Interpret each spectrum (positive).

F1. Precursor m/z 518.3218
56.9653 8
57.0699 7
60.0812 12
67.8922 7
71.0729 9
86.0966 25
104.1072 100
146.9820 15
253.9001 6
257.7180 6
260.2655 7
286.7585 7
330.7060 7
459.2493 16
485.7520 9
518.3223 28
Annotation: Probably LPC 16:0, C24H50NO7P, as [M+Na]+. (p = 0.72). It comes off at 9.8 min.
Annotated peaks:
- m/z 518.3223 precursor
- m/z 459.2493 C21H41NaO7P+
- m/z 146.9820 C2H5NaO4P+
- m/z 104.1072 C5H14NO+
- m/z 86.0966 C5H12N+
- m/z 60.0812 C3H10N+
- m/z 57.0699 C4H9+

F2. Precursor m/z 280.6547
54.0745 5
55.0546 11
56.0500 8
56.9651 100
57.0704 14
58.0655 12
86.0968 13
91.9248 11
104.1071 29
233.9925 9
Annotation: Low-mass fragments fit 58.0655 C3H8N+, 57.0704 C4H9+, 56.0500 C3H6N+, 55.0546 C4H7+. It comes off at 10.4 min.

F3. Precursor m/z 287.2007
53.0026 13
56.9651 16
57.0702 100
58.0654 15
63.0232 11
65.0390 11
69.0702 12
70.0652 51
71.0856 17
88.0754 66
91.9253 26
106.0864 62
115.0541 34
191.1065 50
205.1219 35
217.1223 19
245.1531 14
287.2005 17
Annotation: Losses from the precursor: C3H6 to 245.1531. Low-mass fragments fit 115.0541 C9H7+, 71.0856 C5H11+, 70.0652 C4H8N+, 69.0702 C5H9+, 65.0390 C5H5+, 63.0232 C5H3+, 58.0654 C3H8N+, 57.0702 C4H9+. Possible markers: 70.0652 (proline immonium). It comes off at 10.9 min.

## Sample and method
Organism or sample type: Homo sapiens
Instrument: Q Exactive
Clinical group: first episode psychosis
Material: plasma
Title: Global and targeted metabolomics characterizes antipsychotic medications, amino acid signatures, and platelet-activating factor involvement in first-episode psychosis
